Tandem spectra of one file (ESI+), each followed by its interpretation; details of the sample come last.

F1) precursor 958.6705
67.0546 15 C5H7+
69.0704 10 C5H9+
81.0702 28 C6H9+
83.0858 4 C6H11+
87.0443 14 C4H7O2+
89.0598 78 C4H9O2+
93.0697 4 C7H9+
95.0856 31 C7H11+
109.1013 12 C8H13+
123.1169 4 C9H15+
133.0860 35 C6H13O3+
177.1123 12 C8H17O4+
307.2626 100 C20H35O2+
308.2665 15
ID: Best ion formula, uncertain: C48H96NO17+. (p = 0.62). Elutes at 4.9 min.
Structure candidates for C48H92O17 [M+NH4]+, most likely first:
  CCCCCC=CCC=CCCCCCCCC(=O)OCCOCCOCCOCCOCCOCCOCCOCCOCCOCCOCCOCCOCCOCCOCCO (in silico) 0.15
  something else 0.85

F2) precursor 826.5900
67.0546 12 C5H7+
69.0703 8 C5H9+
81.0700 20 C6H9+
87.0440 7 C4H7O2+
89.0598 55 C4H9O2+
93.0699 5 C7H9+
95.0856 21 C7H11+
109.1013 10 C8H13+
123.1165 7 C9H15+
133.0860 36 C6H13O3+
177.1121 7 C8H17O4+
184.0737 5
307.2626 100
308.2660 20
ID: Best ion formula, uncertain: C40H85NNaO14+. Another ion of the same compound would help confirm this. (p = 0.89). Elutes at 5.0 min.

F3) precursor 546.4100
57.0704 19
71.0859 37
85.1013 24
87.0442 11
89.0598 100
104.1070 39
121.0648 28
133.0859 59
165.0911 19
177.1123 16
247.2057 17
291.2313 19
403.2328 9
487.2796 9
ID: Small ions: 104.1070 C5H14NO+, 89.0598 C4H9O2+, 87.0442 C4H7O2+, 85.1013 C6H13+, 71.0859 C5H11+, 57.0704 C4H9+. Possible markers: 104.1070 (choline), 89.0598 (polyethylene glycol unit). No confident formula. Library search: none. Elutes at 4.5 min.

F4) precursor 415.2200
57.0704 11 C4H9+
69.0702 10 C5H9+
71.0858 9 C5H11+
73.0287 10 C3H5O2+
81.0703 10 C6H9+
83.0856 8 C6H11+
89.0598 26 C4H9O2+
95.0855 14 C7H11+
97.1011 9 C7H13+
119.0854 15 C9H11+
133.0858 16 C6H13O3+
176.9922 26 C3H7NaO5P+
183.0653 9
415.2221 100 precursor
ID: [M+Na]+ of C19H37O6P; a weak lead is CPA(16:0/0:0), CCCCCCCCCCCCCCCC(=O)OCC1COP(=O)(O)O1 or something close to it. Another ion of the same compound would help confirm this. (p = 0.58). Elutes at 5.0 min.

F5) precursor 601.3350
57.0704 19 C4H9+
71.0858 16 C5H11+
81.0701 7 C6H9+
83.0857 6 C6H11+
85.1013 11 C6H13+
89.0598 9 C4H9O2+
95.0855 10 C7H11+
97.1012 6 C7H13+
98.9842 12 H4O4P+
109.1012 6 C8H13+
133.0859 4 C6H13O3+
155.0104 35 C3H8O5P+
341.3052 100 C21H41O3+
342.3085 23
ID: Likely the lipid LPI 18:0 (C27H53O12P, [M+H]+). (p = 0.73). Elutes at 4.5 min.

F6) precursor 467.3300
57.0704 20 C4H9+
71.0858 21 C5H11+
81.0701 10 C6H9+
85.1013 13 C6H13+
89.0598 32
95.0856 10 C7H11+
103.0391 20 C4H7O3+
103.0755 11 C5H11O2+
133.0860 23
146.0601 14 C9H8NO+
159.0918 35 C10H11N2+
188.0706 100 C11H10NO2+
189.0741 12
205.0973 34 C11H13N2O2+
ID: Tentatively the lipid FA 18:2 amide of tryptophan (C29H42N2O3, [M+H]+). (p = 0.60). Elutes at 4.9 min.

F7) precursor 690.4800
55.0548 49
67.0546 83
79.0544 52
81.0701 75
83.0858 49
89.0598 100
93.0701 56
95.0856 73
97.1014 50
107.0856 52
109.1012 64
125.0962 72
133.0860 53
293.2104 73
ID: Small ions: 109.1012 C8H13+, 107.0856 C8H11+, 97.1014 C7H13+, 95.0856 C7H11+, 93.0701 C7H9+, 89.0598 C4H9O2+, 83.0858 C6H11+, 81.0701 C6H9+, 79.0544 C6H7+, 67.0546 C5H7+, 55.0548 C4H7+. Possible markers: 89.0598 (polyethylene glycol unit). Formula candidates: C36H68NO11+ (100% of fragment height). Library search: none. Elutes at 4.2 min.

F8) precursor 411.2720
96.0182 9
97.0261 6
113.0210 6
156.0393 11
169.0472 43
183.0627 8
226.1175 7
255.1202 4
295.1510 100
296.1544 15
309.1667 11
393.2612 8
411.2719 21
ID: Small ions: 96.0182 C3H2N3O+. Formula candidates: C21H40NaO6+ (88% of fragment height). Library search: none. Elutes at 4.1 min.

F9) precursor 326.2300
69.0703 43 C5H9+
71.0859 59 C5H11+
81.0701 68 C6H9+
83.0857 46 C6H11+
95.0856 72 C7H11+
99.0805 80 C6H11O+
107.0856 39 C8H11+
109.1012 71 C8H13+
125.0961 40 C8H13O+
133.1012 40 C10H13+
151.1118 50 C10H15O+
193.1224 54 C12H17O2+
273.1847 40 C18H25O2+
291.1953 100 C18H27O3+
ID: Best ion formula, uncertain: C18H32NO4+. This scan alone may not settle the call. (p = 0.80). Elutes at 3.8 min.
Structure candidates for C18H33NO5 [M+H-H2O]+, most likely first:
  N-Myristoyl Aspartic acid, CCCCCCCCCCCCCC(=O)NC(CC(=O)O)C(=O)O 0.19
  something else 0.81

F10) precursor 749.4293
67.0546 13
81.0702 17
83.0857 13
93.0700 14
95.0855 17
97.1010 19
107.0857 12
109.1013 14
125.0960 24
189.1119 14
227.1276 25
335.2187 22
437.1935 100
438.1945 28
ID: Small ions: 109.1013 C8H13+, 107.0857 C8H11+, 97.1010 C7H13+, 95.0855 C7H11+, 93.0700 C7H9+, 83.0857 C6H11+, 81.0702 C6H9+, 67.0546 C5H7+. No confident formula. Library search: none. Elutes at 3.7 min.

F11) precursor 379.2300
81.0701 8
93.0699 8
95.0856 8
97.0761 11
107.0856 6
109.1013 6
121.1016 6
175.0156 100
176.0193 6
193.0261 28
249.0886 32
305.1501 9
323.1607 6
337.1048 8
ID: Small ions: 121.1016 C9H13+, 109.1013 C8H13+, 107.0856 C8H11+, 97.0761 C5H9N2+, 95.0856 C7H11+, 93.0699 C7H9+, 81.0701 C6H9+. No confident formula. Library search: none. Elutes at 4.0 min.

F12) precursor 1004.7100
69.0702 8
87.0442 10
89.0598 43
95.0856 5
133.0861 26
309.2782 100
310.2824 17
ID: Small ions: 89.0598 C4H9O2+, 87.0442 C4H7O2+, 69.0702 C5H9+. Possible markers: 89.0598 (polyethylene glycol unit). No confident formula. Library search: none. Elutes at 5.2 min.

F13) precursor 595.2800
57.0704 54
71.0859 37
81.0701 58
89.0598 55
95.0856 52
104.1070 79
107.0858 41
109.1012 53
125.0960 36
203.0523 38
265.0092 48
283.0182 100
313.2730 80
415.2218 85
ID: Small ions: 109.1012 C8H13+, 107.0858 C8H11+, 104.1070 C5H14NO+, 95.0856 C7H11+, 89.0598 C4H9O2+, 81.0701 C6H9+, 71.0859 C5H11+, 57.0704 C4H9+. Possible markers: 104.1070 (choline), 89.0598 (polyethylene glycol unit). No confident formula. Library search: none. Elutes at 4.1 min.

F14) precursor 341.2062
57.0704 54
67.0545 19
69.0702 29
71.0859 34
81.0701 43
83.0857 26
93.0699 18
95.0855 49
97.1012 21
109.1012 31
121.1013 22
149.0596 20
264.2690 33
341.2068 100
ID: Small ions: 121.1013 C9H13+, 109.1012 C8H13+, 97.1012 C7H13+, 95.0855 C7H11+, 93.0699 C7H9+, 83.0857 C6H11+, 81.0701 C6H9+, 71.0859 C5H11+, 69.0702 C5H9+, 67.0545 C5H7+, 57.0704 C4H9+. Formula candidates: C17H29N2O5+ (86% of fragment height). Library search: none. Elutes at 4.5 min.

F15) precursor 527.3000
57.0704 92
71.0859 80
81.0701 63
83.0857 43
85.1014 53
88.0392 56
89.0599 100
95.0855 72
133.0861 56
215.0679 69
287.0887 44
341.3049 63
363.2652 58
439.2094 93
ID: Small ions: 95.0855 C7H11+, 89.0599 C4H9O2+, 88.0392 C3H6NO2+, 85.1014 C6H13+, 83.0857 C6H11+, 81.0701 C6H9+, 71.0859 C5H11+, 57.0704 C4H9+. Possible markers: 89.0599 (polyethylene glycol unit). No confident formula. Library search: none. Elutes at 5.0 min.

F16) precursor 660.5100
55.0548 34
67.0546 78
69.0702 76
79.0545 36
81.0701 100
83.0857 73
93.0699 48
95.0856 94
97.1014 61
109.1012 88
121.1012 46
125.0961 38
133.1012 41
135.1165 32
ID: Small ions: 135.1165 C10H15+, 133.1012 C10H13+, 121.1012 C9H13+, 109.1012 C8H13+, 97.1014 C7H13+, 95.0856 C7H11+, 93.0699 C7H9+, 83.0857 C6H11+, 81.0701 C6H9+, 79.0545 C6H7+, 69.0702 C5H9+, 67.0546 C5H7+, 55.0548 C4H7+. No confident formula. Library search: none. Elutes at 5.1 min.

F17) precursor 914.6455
67.0547 16 C5H7+
69.0703 8 C5H9+
81.0701 23 C6H9+
83.0855 6 C6H11+
87.0442 9 C4H7O2+
89.0598 68 C4H9O2+
93.0700 6 C7H9+
95.0855 26 C7H11+
109.1013 13 C8H13+
123.1165 6 C9H15+
133.0860 39 C6H13O3+
177.1120 7 C8H17O4+
307.2625 100 C20H35O2+
308.2669 20
ID: Best ion formula, uncertain: C46H92NO16+. (p = 0.51). Elutes at 5.0 min.
Structure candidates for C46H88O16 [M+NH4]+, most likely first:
  CCCCCC=CCC=CCCCCCCCC(=O)OCCOCCOCCOCCOCCOCCOCCOCCOCCOCCOCCOCCOCCOCCO (in silico) 0.12
  something else 0.88

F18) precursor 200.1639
57.0704 23 C4H9+
67.0546 11 C5H7+
72.0447 100 C3H6NO+
72.0811 13 C4H10N+
74.0966 10 C4H12N+
95.0856 10 C7H11+
100.0757 52 C5H10NO+
109.1012 12 C8H13+
118.0863 37 C5H12NO2+
127.1117 10 C8H15O+
128.1070 42 C7H14NO+
128.9507 13
156.1384 35 C9H18NO+
174.1490 11 C9H20NO2+
ID: Likely formula C11H21NO2 ([M+H]+, ion C11H22NO2+). (p = 0.85). Elutes at 3.7 min.

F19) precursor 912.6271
81.0702 4 C6H9+
87.0442 12 C4H7O2+
89.0597 24 C4H9O2+
97.1010 5 C7H13+
99.0441 5 C5H7O2+
133.0861 10 C6H13O3+
309.2783 100 C20H37O2+
310.2817 17
ID: Likely formula C46H86O16 ([M+NH4]+, ion C46H90NO16+). (p = 0.79). Elutes at 5.2 min.

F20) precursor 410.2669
57.0704 18 C4H9+
67.0546 6 C5H7+
69.0702 6 C5H9+
71.0859 17 C5H11+
81.0701 12 C6H9+
83.0857 9 C6H11+
85.1013 12 C6H13+
95.0856 17 C7H11+
97.1013 6 C7H13+
98.9842 12 H4O4P+
109.1012 11 C8H13+
155.0104 100 C3H8O5P+
239.2370 11 C16H31O+
393.2402 13 C19H38O6P+
ID: [M+NH4]+ of C19H37O6P; a weak lead is CPA(16:0/0:0), CCCCCCCCCCCCCCCC(=O)OCC1COP(=O)(O)O1 or something close to it. (p = 0.70). Elutes at 5.0 min.
Structure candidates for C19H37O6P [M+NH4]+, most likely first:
  CPA(16:0/0:0), CCCCCCCCCCCCCCCC(=O)OCC1COP(=O)(O)O1 0.70
  something else 0.30

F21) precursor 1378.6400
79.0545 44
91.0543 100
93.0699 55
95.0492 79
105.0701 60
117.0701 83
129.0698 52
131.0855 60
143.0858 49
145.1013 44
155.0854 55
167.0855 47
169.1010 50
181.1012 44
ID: Small ions: 169.1010 C13H13+, 155.0854 C12H11+, 145.1013 C11H13+, 143.0858 C11H11+, 131.0855 C10H11+, 129.0698 C10H9+, 117.0701 C9H9+, 105.0701 C8H9+, 93.0699 C7H9+, 91.0543 C7H7+, 79.0545 C6H7+. Possible markers: 91.0543 (benzyl or tropylium). No confident formula. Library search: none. Elutes at 4.1 min.

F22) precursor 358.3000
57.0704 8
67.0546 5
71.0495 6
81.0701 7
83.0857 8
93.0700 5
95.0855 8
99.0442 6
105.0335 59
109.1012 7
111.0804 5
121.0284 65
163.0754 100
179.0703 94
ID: Small ions: 109.1012 C8H13+, 95.0855 C7H11+, 93.0700 C7H9+, 83.0857 C6H11+, 81.0701 C6H9+, 67.0546 C5H7+, 57.0704 C4H9+. No confident formula. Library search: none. Elutes at 3.8 min.

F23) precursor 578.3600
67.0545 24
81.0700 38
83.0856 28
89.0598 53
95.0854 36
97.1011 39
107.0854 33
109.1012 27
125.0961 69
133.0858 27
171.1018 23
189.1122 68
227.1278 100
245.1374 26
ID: Small ions: 109.1012 C8H13+, 107.0854 C8H11+, 97.1011 C7H13+, 95.0854 C7H11+, 89.0598 C4H9O2+, 83.0856 C6H11+, 81.0700 C6H9+, 67.0545 C5H7+. Possible markers: 89.0598 (polyethylene glycol unit). No confident formula. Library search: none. Elutes at 3.9 min.

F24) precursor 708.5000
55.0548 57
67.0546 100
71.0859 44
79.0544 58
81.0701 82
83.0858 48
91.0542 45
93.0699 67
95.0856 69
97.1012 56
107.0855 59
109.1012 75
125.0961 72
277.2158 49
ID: Small ions: 109.1012 C8H13+, 107.0855 C8H11+, 97.1012 C7H13+, 95.0856 C7H11+, 93.0699 C7H9+, 91.0542 C7H7+, 83.0858 C6H11+, 81.0701 C6H9+, 79.0544 C6H7+, 71.0859 C5H11+, 67.0546 C5H7+, 55.0548 C4H7+. Possible markers: 91.0542 (benzyl or tropylium). Formula candidates: C40H70NO9+ (100% of fragment height). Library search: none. Elutes at 4.0 min.

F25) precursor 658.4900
67.0546 71 C5H7+
69.0702 17 C5H9+
79.0544 18 C6H7+
81.0701 100 C6H9+
83.0858 19 C6H11+
93.0700 31 C7H9+
95.0856 87 C7H11+
107.0856 21 C8H11+
109.1012 40 C8H13+
121.1012 20 C9H13+
123.1168 27 C9H15+
135.1169 18 C10H15+
137.1325 20 C10H17+
279.2314 75 C18H31O2+
ID: Best ion formula, uncertain: C36H68NO9+. Another ion of the same compound would help confirm this. (p = 0.78). Elutes at 4.9 min.

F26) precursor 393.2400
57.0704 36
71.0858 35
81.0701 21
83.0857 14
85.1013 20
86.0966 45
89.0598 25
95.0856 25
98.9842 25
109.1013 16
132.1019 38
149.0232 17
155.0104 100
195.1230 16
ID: Small ions: 109.1013 C8H13+, 95.0856 C7H11+, 89.0598 C4H9O2+, 86.0966 C5H12N+, 85.1013 C6H13+, 83.0857 C6H11+, 81.0701 C6H9+, 71.0858 C5H11+, 57.0704 C4H9+. Possible markers: 89.0598 (polyethylene glycol unit). No confident formula. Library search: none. Elutes at 5.1 min.

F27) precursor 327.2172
67.0546 35 C5H7+
79.0544 25 C6H7+
81.0701 36 C6H9+
83.0857 27 C6H11+
91.0542 28 C7H7+
93.0699 100 C7H9+
95.0855 40 C7H11+
98.9842 29
107.0855 26 C8H11+
109.1012 26 C8H13+
111.0804 25 C7H11O+
121.1012 24 C9H13+
125.0961 26 C8H13O+
147.1167 24 C11H15+
ID: Likely formula C18H30O5 ([M+H]+, ion C18H31O5+). This scan alone may not settle the call. (p = 0.75). Elutes at 3.6 min.

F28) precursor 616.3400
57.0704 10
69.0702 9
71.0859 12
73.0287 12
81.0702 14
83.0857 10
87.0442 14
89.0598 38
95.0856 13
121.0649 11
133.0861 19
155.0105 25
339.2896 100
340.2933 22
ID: Small ions: 95.0856 C7H11+, 89.0598 C4H9O2+, 87.0442 C4H7O2+, 83.0857 C6H11+, 81.0702 C6H9+, 73.0287 C3H5O2+, 71.0859 C5H11+, 69.0702 C5H9+, 57.0704 C4H9+. Possible markers: 89.0598 (polyethylene glycol unit). No confident formula. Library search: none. Elutes at 4.2 min.

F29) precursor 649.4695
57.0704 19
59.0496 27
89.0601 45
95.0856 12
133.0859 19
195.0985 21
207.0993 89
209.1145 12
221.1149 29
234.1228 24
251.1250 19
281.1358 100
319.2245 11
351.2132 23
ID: Small ions: 95.0856 C7H11+, 89.0601 C4H9O2+, 59.0496 C3H7O+, 57.0704 C4H9+. Possible markers: 89.0601 (polyethylene glycol unit). No confident formula. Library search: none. Elutes at 5.1 min.

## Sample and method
Sample origin: Homo sapiens
Instrument: Q Exactive
Sample metadata: time: day 5; extract: ethanol-water (9:1); method: C18 reverse phase, positive ESI, Q Exactive; material: feces
Accession: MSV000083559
